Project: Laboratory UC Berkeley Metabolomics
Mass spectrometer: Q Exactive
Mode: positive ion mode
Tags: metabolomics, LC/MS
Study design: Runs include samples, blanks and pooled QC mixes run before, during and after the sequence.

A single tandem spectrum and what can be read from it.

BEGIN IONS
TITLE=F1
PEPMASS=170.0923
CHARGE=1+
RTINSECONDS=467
57.0703 999 C4H9+
58.0737 52
59.9907 365
65.0264 101 C4H3N+•
68.0372 22
91.0291 34
92.0368 466 C5H4N2+•
94.0525 23
100.1121 144
106.0526 62
111.0553 70 C5H7N2O+ loss of C2H5NO
113.1074 35
116.0530 270
126.1028 24
128.1436 39
132.0559 81
133.0637 420 C7H7N3+•
147.0793 83
150.0664 21
END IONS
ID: Ion formula probably C7H12N3O2+. Estimated probability 0.63.
